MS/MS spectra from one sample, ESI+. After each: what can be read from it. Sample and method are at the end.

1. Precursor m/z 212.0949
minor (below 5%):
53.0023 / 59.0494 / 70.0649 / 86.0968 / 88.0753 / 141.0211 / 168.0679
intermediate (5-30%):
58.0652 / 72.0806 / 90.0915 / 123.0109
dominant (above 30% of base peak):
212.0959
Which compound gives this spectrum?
Low-mass fragments fit 90.0915 C4H12NO+, 88.0753 C4H10NO+, 72.0806 C4H10N+, 70.0649 C4H8N+, 59.0494 C3H7O+, 58.0652 C3H8N+. No formula scored well. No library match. Retention time: 12.6 min.

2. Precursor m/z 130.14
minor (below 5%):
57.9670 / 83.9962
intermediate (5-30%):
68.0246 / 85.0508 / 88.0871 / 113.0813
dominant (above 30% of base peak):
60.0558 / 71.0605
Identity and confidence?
No formula scored well. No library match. Retention time: 12.7 min.

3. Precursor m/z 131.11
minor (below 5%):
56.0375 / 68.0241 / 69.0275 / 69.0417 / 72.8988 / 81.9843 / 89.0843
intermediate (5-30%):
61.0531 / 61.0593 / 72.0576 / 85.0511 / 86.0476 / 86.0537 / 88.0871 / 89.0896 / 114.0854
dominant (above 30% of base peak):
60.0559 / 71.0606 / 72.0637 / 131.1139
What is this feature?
No formula scored well. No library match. Retention time: 12.7 min.

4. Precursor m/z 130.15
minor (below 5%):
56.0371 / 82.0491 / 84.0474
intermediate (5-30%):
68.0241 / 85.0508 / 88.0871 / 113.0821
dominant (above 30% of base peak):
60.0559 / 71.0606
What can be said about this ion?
No formula scored well. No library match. Retention time: 12.7 min.

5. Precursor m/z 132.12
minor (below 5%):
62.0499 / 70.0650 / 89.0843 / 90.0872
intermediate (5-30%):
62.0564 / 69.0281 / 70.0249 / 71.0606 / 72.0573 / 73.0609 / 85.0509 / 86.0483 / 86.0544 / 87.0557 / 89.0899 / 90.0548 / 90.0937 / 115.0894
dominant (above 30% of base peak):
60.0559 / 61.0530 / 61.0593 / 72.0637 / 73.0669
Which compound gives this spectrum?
No formula scored well. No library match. Retention time: 12.7 min.

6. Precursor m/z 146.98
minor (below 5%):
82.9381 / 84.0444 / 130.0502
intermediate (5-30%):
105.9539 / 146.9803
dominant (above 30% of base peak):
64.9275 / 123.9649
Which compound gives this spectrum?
Reads as inorganic or metal-containing ion. Retention time: 12.7 min.

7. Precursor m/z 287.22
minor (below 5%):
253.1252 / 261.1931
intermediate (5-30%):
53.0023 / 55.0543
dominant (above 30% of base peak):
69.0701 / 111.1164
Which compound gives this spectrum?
Low-mass fragments fit 111.1164 C8H15+, 69.0701 C5H9+, 55.0543 C4H7+. No formula scored well. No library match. Retention time: 12.7 min.

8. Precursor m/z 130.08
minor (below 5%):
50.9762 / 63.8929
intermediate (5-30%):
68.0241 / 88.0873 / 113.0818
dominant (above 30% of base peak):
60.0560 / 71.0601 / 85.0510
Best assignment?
No formula scored well. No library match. Retention time: 12.7 min.

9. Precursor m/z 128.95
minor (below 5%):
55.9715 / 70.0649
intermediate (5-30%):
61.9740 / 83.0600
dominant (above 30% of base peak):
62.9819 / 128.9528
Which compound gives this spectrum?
Reads as inorganic or metal-containing ion. Retention time: 12.7 min.

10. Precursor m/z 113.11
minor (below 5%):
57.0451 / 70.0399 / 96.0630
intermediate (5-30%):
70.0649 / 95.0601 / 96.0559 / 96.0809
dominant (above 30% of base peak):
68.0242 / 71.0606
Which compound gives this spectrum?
No formula scored well. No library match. Retention time: 12.7 min.

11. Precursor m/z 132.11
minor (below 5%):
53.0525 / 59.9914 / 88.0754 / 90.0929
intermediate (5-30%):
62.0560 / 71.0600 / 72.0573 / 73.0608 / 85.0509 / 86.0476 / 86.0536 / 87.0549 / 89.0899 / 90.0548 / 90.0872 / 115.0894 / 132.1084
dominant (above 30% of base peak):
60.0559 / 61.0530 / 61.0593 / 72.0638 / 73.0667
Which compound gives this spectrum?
No formula scored well. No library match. Retention time: 12.7 min.

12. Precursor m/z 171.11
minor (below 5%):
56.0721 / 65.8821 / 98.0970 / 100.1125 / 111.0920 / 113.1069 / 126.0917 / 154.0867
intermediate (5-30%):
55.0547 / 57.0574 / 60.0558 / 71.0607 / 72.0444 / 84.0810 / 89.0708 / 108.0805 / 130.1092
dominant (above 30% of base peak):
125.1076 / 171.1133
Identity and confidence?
Low-mass fragments fit 89.0708 C3H9N2O+. No formula scored well. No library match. Retention time: 12.7 min.

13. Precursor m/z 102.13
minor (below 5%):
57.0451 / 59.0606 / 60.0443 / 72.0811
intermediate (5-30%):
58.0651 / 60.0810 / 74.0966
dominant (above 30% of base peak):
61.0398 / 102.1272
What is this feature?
Low-mass fragments fit 72.0811 C4H10N+. No formula scored well. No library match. Retention time: 12.7 min.

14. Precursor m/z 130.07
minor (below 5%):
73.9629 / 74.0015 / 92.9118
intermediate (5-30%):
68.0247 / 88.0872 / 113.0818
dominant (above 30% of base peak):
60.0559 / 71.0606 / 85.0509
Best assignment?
No formula scored well. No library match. Retention time: 12.7 min.

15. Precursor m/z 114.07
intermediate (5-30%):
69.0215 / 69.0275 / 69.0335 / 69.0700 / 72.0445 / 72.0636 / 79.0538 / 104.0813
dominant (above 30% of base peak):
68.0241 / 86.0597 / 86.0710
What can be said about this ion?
No formula scored well. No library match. Retention time: 12.8 min.

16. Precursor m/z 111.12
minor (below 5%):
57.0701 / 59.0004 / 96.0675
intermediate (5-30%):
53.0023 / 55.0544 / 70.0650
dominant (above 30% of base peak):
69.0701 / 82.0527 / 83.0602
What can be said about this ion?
No formula scored well. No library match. Retention time: 12.8 min.

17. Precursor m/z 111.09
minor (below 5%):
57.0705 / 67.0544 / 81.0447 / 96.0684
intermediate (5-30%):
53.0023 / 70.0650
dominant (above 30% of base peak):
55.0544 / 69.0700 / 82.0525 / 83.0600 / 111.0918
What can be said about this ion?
Low-mass fragments fit 83.0600 C4H7N2+, 70.0650 C4H8N+, 69.0700 C5H9+, 55.0544 C4H7+. Often a marker: 70.0650 (proline immonium); isomers are possible. No formula scored well. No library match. Retention time: 12.8 min.

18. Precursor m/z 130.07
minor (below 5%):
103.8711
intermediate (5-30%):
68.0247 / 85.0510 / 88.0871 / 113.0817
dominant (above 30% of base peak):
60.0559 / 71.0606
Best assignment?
No formula scored well. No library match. Retention time: 12.8 min.

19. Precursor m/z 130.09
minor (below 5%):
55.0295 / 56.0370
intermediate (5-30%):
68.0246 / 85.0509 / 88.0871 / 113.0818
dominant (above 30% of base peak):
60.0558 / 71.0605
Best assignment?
No formula scored well. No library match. Retention time: 12.8 min.

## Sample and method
Source: Homo sapiens
MS platform: Q Exactive
Clinical group: resistant hypertension patients
Method: pHILIC, Q Exactive, positive mode MS/MS
Material: urine
Smoking: NonSmoker
Extract: chloroform/methanol/water (1:3:1)
Data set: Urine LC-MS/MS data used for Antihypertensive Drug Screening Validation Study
